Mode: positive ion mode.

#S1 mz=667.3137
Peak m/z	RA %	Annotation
465.2273	6.1
503.2428	12.3
521.2537	6.9	C32H33N4O3+
547.2321	5.3	C33H31N4O4+
563.2998	9.1
565.2432	7.3	C33H33N4O5+
580.3026	13.4
581.3036	5.0
649.2996	9.9	C38H41N4O6+
667.3125	100.0	C38H43N4O7+ (precursor)
Call: Tentative composition C38H43N4O7+. Estimated probability 0.55. RT = 9.3 min

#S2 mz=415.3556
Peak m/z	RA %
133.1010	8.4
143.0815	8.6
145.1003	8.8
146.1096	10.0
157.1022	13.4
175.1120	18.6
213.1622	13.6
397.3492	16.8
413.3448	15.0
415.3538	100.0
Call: The ion is C28H47O2+. RT = 9.3 min

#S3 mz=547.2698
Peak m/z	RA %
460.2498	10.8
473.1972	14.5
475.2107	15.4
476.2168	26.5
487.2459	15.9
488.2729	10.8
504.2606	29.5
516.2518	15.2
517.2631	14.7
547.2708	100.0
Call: Losses from the precursor: C2H4O2 to 487.2459. RT = 9.3 min

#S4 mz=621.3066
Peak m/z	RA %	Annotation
460.2198	13.1	C27H30N3O4+
461.2314	15.6
505.2242	12.1
533.2513	12.4	C33H33N4O3+
561.2853	53.1	C35H37N4O3+
562.2890	22.7
593.2665	10.2
594.2712	11.0
618.4283	9.0
621.3062	100.0	C37H41N4O5+ (precursor)
Call: Tentative composition C37H41N4O5+. Likely class: Tetrapyrroles and derivatives. Estimated probability 0.83. RT = 9.4 min.
Candidates, with the chance of each: C=Cc1c(C)c2cc3nc(c4c5[nH]c(cc6nc(cc1[nH]2)C(C)=C6CC)c(C)c5C(=C)C4(O)C(=O)OC)C(CCC(=O)OCC)C3 as [M+H]+ (38%) | C=Cc1c(C)c2cc3nc(c(CC(=O)OC)c4nc(cc5[nH]c(cc1[nH]2)c(C)c5CC)C(C)=C4C(=O)OC)C(CCC(=O)OC)C3C as [M+H-H2O]+ (9%) | something else (53%)

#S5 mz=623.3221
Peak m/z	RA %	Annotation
479.2417	20.1	C30H31N4O2+
549.2505	13.0	C33H33N4O4+
553.2806	28.3	C33H37N4O4+
561.2845	10.5	C35H37N4O3+
562.2880	11.1
591.2918	16.7	C36H39N4O4+
594.3156	13.0	C36H42N4O4+•
595.3207	23.3
621.3025	22.7
623.3205	100.0	C37H43N4O5+ (precursor)
Call: Tentative composition C37H43N4O5+. Likely class: Tetrapyrroles and derivatives. Estimated probability 0.59. RT = 9.5 min.
Candidates for C37H42N4O5 [M+H]+, with the chance of each: C=Cc1c2[nH]c(c1C)C=C1NC(=C3c4[nH]c(c(C)c4C(=O)C3C(=O)OC)C=c3[nH]c(c(C)c3CC)=C2)C(CCC(=O)OCC)C1C (21%) | CCc1c2c3[nH]c1cc1nc(cc4nc(c(C)c5[nH]c(c3C=C2O)C(CCC(=O)O)C5C)C(C)=C4C(C)O)C(C=O)=C1CC(C)C (3%) | something else (76%)

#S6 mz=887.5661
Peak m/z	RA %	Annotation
487.2481	9.5
515.2462	9.5	C35H33NO3+•
549.2471	15.6	C33H33N4O4+
575.2655	21.7	C35H35N4O4+
576.2614	11.6	C36H36N2O5+•
593.2568	10.4
609.2731	14.8
827.5498	14.5
885.5525	15.1
887.5673	100.0	C55H75N4O6+ (precursor)
Call: Ion C55H75N4O6+, likely [M+H]+ of C55H74N4O6; structure open. Likely class: Tetrapyrroles and derivatives. Estimated probability 0.75. RT = 9.5 min.
Candidates for C55H74N4O6 [M+H]+, with the chance of each: Bacteriochlorophyll B, CC=C1c2cc3[nH]c4c(c3C)C(=O)C(C(=O)OC)c4c3nc(cc4[nH]c(cc(n2)C1C)c(C(C)=O)c4C)C(C)C3CCC(=O)OCC=C(C)CCCC(C)CCCC(C)CCCC(C)C (14%) | CC=C1c2cc3[nH]c4c(c3C)C(=O)C(C(=O)OC)=c4c3nc(cc4[nH]c(cc(n2)C1C)c(=C(C)O)c4C)C(C)C3CCC(=O)OCC=C(C)CCCC(C)CCCC(C)CCCC(C)C (4%) | CCC1=C(C)c2cc3[nH]c(cc4nc(c5c6[nH]c(cc1n2)c(C)c6C(=O)C5C(=O)OC)C(CCC(=O)OCC=C(C)CCCC(C)CCCC(C)CCCC(C)C)C4C)c(C)c3C(C)=O (4%) | C=Cc1c2[nH]c(c1C)C=C1NC(=C3c4[nH]c(c(C)c4C(=O)C3C(=O)OC)C=c3[nH]c(c(C=O)c3CC)=C2)C(CCC(=O)OCC=C(C)CCCC(C)CCCC(C)CCCC(C)C)C1C (4%) | something else (74%)

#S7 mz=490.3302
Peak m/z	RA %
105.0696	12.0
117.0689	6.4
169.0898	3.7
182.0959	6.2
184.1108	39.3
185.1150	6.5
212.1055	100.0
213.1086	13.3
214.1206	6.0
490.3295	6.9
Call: Fragments with one fitting formula: 117.0689 C9H9+, 105.0696 C8H9+. RT = 9.6 min

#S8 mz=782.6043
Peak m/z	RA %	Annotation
145.1053	7.8
146.0905	6.9
184.0721	100.0	C5H15NO4P+
185.0765	8.3
220.1431	6.7
399.3897	6.3
635.3475	6.7
782.6064	31.6	C45H85NO7P+ (precursor)
Call: Tentative composition C45H85NO7P+. Likely class: Glycerophospholipids. Estimated probability 0.82. RT = 9.8 min

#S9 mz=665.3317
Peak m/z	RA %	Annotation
389.1387	26.7
459.2133	13.1
531.2390	39.8
532.2404	12.7
559.2306	31.4	C36H33NO5+•
573.2855	39.6	C36H37N4O3+
574.2894	17.7
633.3102	27.4
634.3099	22.4	C38H42N4O5+•
665.3293	100.0	C39H45N4O6+ (precursor)
Call: Ion C39H45N4O6+, likely [M+H]+ of C39H44N4O6; structure open. Likely class: Tetrapyrroles and derivatives. Estimated probability 0.72. RT = 9.8 min.
Candidates for C39H44N4O6 [M+H]+, with the chance of each: C=Cc1c2[nH]c(c1C)C=C1NC(C3=c4[nH]c(c(C)c4C(=O)C3C(=O)OC)=Cc3[nH]c(c(=CO)c3CC)=C2)C(CCC(=O)OCC=CC)C1C (19%) | C=Cc1c2[nH]c(c1C)C=C1NC(=C3c4[nH]c(c(C)c4C(=O)C3C(=O)OC)C=c3[nH]c(c(C=O)c3CC)=C2)C(CCC(=O)OCCCC)C1C (14%) | CC=CCOC(=O)CCC1C(C)=C2C=c3[nH]c(c(CC)c3C)=Cc3[nH]c(c(CC)c3C=O)C=c3[nH]c4c(c3C)C(=O)C(C(=O)OC)C=4C1N2 (6%) | C=CC1=C2C=c3[nH]c(c(CC)c3C)=Cc3[nH]c4c(c3C)C(=O)C(C(=O)OC)C4=C3NC(=CC(=C1C)[NH+]2[O-])C(C)C3CCC(=O)OCC=CC (3%) | something else (58%)

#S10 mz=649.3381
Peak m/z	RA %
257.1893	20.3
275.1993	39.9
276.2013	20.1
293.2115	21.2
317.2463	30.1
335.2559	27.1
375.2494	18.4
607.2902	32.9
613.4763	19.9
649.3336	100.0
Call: Losses from the precursor: C3H6 to 607.2902. RT = 9.9 min

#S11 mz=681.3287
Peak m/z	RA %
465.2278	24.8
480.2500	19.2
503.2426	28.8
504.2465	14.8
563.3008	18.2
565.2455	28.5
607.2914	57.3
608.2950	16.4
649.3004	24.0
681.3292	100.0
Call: Losses from the precursor: CH4O to 649.3004. RT = 9.9 min

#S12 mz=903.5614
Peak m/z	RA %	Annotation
219.1733	21.3	C15H23O+
492.2467	22.0	C28H34N3O5+
520.2476	40.5	C34H34NO4+
547.2701	50.8
548.2651	24.4
575.2653	84.9	C35H35N4O4+
576.2667	39.3
606.2808	29.5	C38H40NO6+
661.2981	42.5	C39H41N4O6+
903.5595	100.0	C55H75N4O7+ (precursor)
Call: Tentative composition C55H75N4O7+. The call may need more than this one scan. Estimated probability 0.63. RT = 10.1 min

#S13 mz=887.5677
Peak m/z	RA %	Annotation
459.2165	9.9
515.2415	15.9
547.2678	9.7	C34H35N4O3+
575.2648	21.6	C35H35N4O4+
576.2704	12.2	C37H38NO5+
593.2710	10.4	C35H37N4O5+
609.2687	17.8	C35H37N4O6+
827.5440	17.7	C53H71N4O4+
885.5511	21.6
887.5673	100.0	C55H75N4O6+ (precursor)
Call: Tentative composition C55H75N4O6+. Likely class: Tetrapyrroles and derivatives. Estimated probability 0.58. RT = 10.1 min.
Candidates for C55H74N4O6 [M+H]+, with the chance of each: Bacteriochlorophyll B, CC=C1c2cc3[nH]c4c(c3C)C(=O)C(C(=O)OC)c4c3nc(cc4[nH]c(cc(n2)C1C)c(C(C)=O)c4C)C(C)C3CCC(=O)OCC=C(C)CCCC(C)CCCC(C)CCCC(C)C (14%) | C=Cc1c2[nH]c(c1C)C=C1NC(=C3c4[nH]c(c(C)c4C(=O)C3C(=O)OC)C=c3[nH]c(c(C=O)c3CC)=C2)C(CCC(=O)OCC=C(C)CCCC(C)CCCC(C)CCCC(C)C)C1C (3%) | something else (83%)

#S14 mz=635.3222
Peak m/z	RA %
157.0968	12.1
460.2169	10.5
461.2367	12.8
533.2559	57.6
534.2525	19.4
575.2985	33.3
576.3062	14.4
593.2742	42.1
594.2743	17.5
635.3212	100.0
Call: Losses from the precursor: C3H6 to 593.2742, C2H4O2 to 575.2985. Fragments with one fitting formula: 157.0968 C7H13N2O2+. RT = 10.2 min

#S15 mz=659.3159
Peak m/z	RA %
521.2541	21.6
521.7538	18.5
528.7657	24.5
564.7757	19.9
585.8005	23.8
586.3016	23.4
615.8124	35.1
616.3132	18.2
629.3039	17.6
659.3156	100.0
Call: Losses from the precursor: CH2O to 629.3039. RT = 10.5 min

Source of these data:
Species: Alcyonacea (coral)
Acquired on: maXis 4G
Study design: Extracts of coral samples and some cyanobacterial collections were profiled by LC-MS/MS for a GNPS molecular networking survey.
Preparation in this study: Extracts analysed on a maXis 4G Q-TOF mass spectrometer.
Method: maXis 4G, LC-MS/MS
Material: coral extract
Title: SIO coral
Accession: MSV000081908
